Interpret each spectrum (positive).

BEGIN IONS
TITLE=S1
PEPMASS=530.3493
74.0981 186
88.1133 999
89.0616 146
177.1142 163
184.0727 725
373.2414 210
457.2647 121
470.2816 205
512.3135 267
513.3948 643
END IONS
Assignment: Low-mass fragments fit 88.1133 C5H14N+. No formula scored well. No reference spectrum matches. RT 1.0 min.

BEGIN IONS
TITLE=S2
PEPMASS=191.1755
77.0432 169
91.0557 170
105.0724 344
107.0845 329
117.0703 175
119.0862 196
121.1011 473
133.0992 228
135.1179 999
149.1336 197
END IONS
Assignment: No formula scored well. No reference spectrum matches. RT 0.8 min.

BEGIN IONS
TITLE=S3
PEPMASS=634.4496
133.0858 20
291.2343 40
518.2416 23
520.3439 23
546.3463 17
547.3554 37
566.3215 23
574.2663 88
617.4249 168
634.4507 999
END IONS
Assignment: Neutral losses: NH3 to 617.4249. Likely Nonoxynol-9, CCCCCCCCCc1ccc(OCCOCCOCCOCCOCCOCCOCCOCCOCCO)cc1 (C33H60O10, [M+NH4]+). Class: Phenol ethers. Confidence 0.82. RT 1.2 min.
Candidates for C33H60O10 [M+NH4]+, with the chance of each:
- 82% Nonoxynol-9, CCCCCCCCCc1ccc(OCCOCCOCCOCCOCCOCCOCCOCCOCCO)cc1
- 4% CCC(C)CC(C)(CC)c1ccc(OCCOCCOCCOCCOCCOCCOCCOCCOCCO)cc1
- 14% something else

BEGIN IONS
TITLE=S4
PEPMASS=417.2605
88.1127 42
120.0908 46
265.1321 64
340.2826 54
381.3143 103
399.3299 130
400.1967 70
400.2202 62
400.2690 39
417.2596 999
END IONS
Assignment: Low-mass fragments fit 88.1127 C5H14N+. No formula scored well. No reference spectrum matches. RT 1.2 min.

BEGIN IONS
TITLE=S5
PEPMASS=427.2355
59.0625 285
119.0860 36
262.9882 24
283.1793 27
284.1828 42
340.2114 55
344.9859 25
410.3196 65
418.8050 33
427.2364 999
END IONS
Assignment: Low-mass fragments fit 119.0860 C9H11+. No formula scored well. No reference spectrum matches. RT 0.9 min.

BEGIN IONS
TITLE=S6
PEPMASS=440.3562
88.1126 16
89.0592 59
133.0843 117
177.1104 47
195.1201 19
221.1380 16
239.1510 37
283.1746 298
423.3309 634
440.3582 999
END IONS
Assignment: Neutral losses: NH3 to 423.3309. Tentatively CCCCCCCCCCOCCOCCOCCOCCOCCOCCO or a related isomer (C22H46O7, [M+NH4]+). Class: Organooxygen compounds. Confidence 0.60. RT 1.0 min.
Candidates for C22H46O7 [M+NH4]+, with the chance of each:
- 60% CCCCCCCCCCOCCOCCOCCOCCOCCOCCO
- 5% CC(C)CCCCCCCOCCOCCOCCOCCOCCOCCO
- 3% CCCCCC(CCC)COCCOCCOCCOCCOCCOCCO
- 32% something else

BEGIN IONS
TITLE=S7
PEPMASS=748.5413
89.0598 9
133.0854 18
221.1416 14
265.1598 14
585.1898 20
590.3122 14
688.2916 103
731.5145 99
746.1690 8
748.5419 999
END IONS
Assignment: Neutral losses: NH3 to 731.5145. Low-mass fragments fit 89.0598 C4H9O2+. No formula scored well. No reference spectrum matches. RT 1.1 min.

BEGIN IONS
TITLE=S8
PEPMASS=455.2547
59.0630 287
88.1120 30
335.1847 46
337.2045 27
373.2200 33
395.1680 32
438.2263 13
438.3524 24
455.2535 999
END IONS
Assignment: Ion formula probably C26H35N2O5+. Another ion of the same compound would help confirm this. RT 1.0 min.

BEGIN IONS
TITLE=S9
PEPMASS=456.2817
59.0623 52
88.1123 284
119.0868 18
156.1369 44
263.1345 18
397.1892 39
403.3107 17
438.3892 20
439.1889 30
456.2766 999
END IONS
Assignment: Low-mass fragments fit 119.0868 C9H11+, 88.1123 C5H14N+. No formula scored well. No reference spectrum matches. RT 0.9 min.

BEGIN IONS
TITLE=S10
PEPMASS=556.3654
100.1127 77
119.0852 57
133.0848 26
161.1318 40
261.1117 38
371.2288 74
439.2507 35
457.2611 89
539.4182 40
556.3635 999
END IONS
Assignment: Low-mass fragments fit 100.1127 C6H14N+. No formula scored well. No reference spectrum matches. RT 1.0 min.

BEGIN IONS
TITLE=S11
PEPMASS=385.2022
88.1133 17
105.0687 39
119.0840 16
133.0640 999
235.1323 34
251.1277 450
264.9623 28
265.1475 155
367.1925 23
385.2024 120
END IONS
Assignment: C23H29O5+; most likely C23H28O5 as [M+H]+. No structure assigned. Confidence 0.85. RT 1.0 min.

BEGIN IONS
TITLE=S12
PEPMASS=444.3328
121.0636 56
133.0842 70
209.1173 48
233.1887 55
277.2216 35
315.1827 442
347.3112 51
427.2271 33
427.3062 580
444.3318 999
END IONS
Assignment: Neutral losses: NH3 to 427.3062. Likely CC(C)(C)CC(C)(C)c1ccc(OCCOCCOCCOCCOCCO)cc1 (C24H42O6, [M+NH4]+). Class: Benzene and substituted derivatives. Confidence 0.76. RT 1.2 min.
Candidates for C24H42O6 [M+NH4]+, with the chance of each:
- 76% CC(C)(C)CC(C)(C)c1ccc(OCCOCCOCCOCCOCCO)cc1
- 24% something else

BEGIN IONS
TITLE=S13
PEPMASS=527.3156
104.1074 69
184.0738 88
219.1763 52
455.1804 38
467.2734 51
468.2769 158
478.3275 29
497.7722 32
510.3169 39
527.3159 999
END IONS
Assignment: Low-mass fragments fit 104.1074 C5H14NO+. Commonly read as 104.1074 (choline), though other structures fit. Tentative formulas, best first: C27H47N2O6S+ (74% of fragment height). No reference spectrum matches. RT 1.4 min.

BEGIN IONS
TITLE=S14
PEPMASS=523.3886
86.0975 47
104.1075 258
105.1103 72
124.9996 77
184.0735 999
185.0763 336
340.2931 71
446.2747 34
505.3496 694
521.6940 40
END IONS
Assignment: A weak lead: LPC O-18:2, C26H52NO6P, [M+NH4]+. Confidence 0.53. RT 1.8 min.

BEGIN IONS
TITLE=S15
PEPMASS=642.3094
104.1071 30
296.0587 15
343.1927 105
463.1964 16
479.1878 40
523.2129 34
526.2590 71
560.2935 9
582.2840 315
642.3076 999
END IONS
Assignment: Neutral losses: C2H4O2 to 582.2840. Tentatively Benzyl butyl phthalate, CCCCOC(=O)c1ccccc1C(=O)OCc1ccccc1 or a related isomer (C19H20O4, [2M+NH4]+). Another ion of the same compound would help confirm this. Confidence 0.52. RT 1.2 min.

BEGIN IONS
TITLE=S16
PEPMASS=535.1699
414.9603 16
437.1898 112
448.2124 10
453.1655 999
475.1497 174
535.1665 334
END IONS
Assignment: Neutral losses: C2H4O2 to 475.1497, H3PO4 to 437.1898. No formula scored well. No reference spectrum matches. RT 0.8 min.

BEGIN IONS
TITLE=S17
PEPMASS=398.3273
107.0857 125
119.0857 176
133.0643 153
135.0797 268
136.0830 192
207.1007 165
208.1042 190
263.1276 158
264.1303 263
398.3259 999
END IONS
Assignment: Ion formula probably C23H44NO4+. RT 1.1 min.

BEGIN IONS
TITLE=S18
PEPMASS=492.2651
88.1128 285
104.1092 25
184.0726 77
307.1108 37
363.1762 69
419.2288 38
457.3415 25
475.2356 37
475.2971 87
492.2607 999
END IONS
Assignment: Neutral losses: NH3 to 475.2356. Low-mass fragments fit 88.1128 C5H14N+. No formula scored well. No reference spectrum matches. RT 0.9 min.

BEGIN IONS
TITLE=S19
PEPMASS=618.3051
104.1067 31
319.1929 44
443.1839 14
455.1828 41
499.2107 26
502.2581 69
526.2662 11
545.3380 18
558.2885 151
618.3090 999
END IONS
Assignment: Low-mass fragments fit 104.1067 C5H14NO+. Commonly read as 104.1067 (choline), though other structures fit. Tentative formulas, best first: C29H49NO11P+ (92% of fragment height). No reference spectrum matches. RT 1.2 min.

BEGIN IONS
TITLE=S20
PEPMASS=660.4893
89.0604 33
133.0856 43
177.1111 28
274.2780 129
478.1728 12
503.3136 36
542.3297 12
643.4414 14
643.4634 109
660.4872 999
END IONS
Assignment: Neutral losses: NH3 to 643.4634. Low-mass fragments fit 89.0604 C4H9O2+. Commonly read as 89.0604 (polyethylene glycol unit), though other structures fit. No formula scored well. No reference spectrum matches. RT 1.1 min.

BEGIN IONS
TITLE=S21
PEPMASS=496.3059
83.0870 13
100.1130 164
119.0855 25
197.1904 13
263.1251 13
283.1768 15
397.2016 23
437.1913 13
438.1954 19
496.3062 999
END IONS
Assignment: Low-mass fragments fit 100.1130 C6H14N+, 83.0870 C6H11+. Tentative formulas, best first: C30H42NO5+ (60% of fragment height). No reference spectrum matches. RT 0.9 min.

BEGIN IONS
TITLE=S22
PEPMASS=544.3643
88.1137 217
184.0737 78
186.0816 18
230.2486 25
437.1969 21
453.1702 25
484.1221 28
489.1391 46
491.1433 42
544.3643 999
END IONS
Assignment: Low-mass fragments fit 88.1137 C5H14N+. Tentative formulas, best first: C32H50NO6+ (37% of fragment height). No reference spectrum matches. RT 0.8 min.

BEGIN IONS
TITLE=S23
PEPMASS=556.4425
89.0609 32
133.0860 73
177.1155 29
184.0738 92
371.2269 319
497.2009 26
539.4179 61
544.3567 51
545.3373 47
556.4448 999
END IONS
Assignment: Neutral losses: NH3 to 539.4179. Tentatively Octaethylene glycol monododecyl ether, CCCCCCCCCCCCOCCOCCOCCOCCOCCOCCOCCOCCO or a related isomer (C28H58O9, [M+NH4]+). Class: Organooxygen compounds. Confidence 0.65. RT 1.2 min.
Candidates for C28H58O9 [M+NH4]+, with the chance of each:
- 65% Octaethylene glycol monododecyl ether, CCCCCCCCCCCCOCCOCCOCCOCCOCCOCCOCCOCCO
- 35% something else

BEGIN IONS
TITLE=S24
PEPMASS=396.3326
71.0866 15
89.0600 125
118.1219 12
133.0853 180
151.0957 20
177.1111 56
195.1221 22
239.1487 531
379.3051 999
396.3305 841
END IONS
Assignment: Neutral losses: NH3 to 379.3051. Tentatively 2-[2-[2-[2-(2-decoxyethoxy)ethoxy]ethoxy]ethoxy]ethanol, CCCCCCCCCCOCCOCCOCCOCCOCCO or a related isomer (C20H42O6, [M+NH4]+). Confidence 0.51. RT 1.1 min.
Candidates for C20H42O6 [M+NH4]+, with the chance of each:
- 35% 2-[2-[2-[2-(2-decoxyethoxy)ethoxy]ethoxy]ethoxy]ethanol, CCCCCCCCCCOCCOCCOCCOCCOCCO
- 11% CC(C)CCCCCCCOCCOCCOCCOCCOCCO
- 5% CCCCCCC(C)CCOCCOCCOCCOCCOCCO
- 5% CCCCC(C)CCCCOCCOCCOCCOCCOCCO
- 5% CCCCCCCC(C)COCCOCCOCCOCCOCCO
- 39% something else

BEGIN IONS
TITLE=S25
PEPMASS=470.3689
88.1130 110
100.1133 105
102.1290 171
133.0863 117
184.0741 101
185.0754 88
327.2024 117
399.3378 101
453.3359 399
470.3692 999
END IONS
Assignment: Ion formula probably C23H52NO8+. This scan alone may not settle the call. Confidence 0.72. RT 1.0 min.

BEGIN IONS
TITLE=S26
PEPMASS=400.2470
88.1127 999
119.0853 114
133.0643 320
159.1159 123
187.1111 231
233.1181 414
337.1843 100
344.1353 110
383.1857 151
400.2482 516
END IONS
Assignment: C22H35NNaO4+; most likely C22H35NO4 as [M+Na]+. No structure assigned. Another ion of the same compound would help confirm this. Confidence 0.75. RT 1.0 min.

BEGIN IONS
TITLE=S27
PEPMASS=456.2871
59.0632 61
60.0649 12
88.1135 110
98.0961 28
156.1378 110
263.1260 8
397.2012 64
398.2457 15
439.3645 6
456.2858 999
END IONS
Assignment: Low-mass fragments fit 98.0961 C6H12N+, 88.1135 C5H14N+. Tentative formulas, best first: C26H38N3O4+ (68% of fragment height). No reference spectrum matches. RT 1.1 min.

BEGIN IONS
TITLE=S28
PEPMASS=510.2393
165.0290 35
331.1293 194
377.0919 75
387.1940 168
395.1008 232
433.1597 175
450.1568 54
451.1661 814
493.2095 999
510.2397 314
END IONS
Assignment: Neutral losses: NH3 to 493.2095, C3H9N to 451.1661. C22H42NO8P2+; most likely C22H38O8P2 as [M+NH4]+. No structure assigned. This scan alone may not settle the call. Confidence 0.76. RT 0.8 min.

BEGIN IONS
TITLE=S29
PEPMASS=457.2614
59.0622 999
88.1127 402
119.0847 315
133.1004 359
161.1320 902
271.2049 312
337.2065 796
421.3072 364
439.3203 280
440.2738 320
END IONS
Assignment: Low-mass fragments fit 88.1127 C5H14N+. No formula scored well. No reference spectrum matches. RT 0.9 min.

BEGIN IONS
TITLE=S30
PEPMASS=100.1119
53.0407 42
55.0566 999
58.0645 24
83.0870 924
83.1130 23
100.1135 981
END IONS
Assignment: The ion is C6H14N+. This scan alone may not settle the call. RT 1.1 min.

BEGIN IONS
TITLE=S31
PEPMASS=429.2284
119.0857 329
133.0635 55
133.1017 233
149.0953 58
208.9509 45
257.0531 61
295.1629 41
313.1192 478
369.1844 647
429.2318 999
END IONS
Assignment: Low-mass fragments fit 133.1017 C10H13+, 119.0857 C9H11+. No formula scored well. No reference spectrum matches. RT 0.8 min.

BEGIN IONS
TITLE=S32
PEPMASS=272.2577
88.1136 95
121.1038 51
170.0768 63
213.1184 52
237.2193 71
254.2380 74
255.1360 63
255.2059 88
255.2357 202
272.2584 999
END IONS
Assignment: Neutral losses: H2O + NH3 to 237.2193. Low-mass fragments fit 88.1136 C5H14N+. No formula scored well. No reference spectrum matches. RT 1.7 min.

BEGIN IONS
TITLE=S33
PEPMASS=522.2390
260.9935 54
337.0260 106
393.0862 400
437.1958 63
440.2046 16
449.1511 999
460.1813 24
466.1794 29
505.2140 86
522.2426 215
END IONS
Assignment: No formula scored well. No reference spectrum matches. RT 0.8 min.

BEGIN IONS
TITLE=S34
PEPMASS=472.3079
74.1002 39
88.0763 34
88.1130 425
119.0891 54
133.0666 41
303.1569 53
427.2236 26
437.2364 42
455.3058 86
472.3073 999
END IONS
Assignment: Low-mass fragments fit 88.1130 C5H14N+, 88.0763 C4H10NO+. No formula scored well. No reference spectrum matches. RT 1.0 min.

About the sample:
Source: Rattus norvegicus
Study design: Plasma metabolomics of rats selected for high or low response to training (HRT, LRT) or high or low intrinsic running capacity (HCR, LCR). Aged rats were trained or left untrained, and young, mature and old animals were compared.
Strain: low responder to training (LRT)
Sex: Female
Time: 106 week of age
Material: plasma
Method: RP LC-QTOF
Treatment: 8 weeks exercise training
Data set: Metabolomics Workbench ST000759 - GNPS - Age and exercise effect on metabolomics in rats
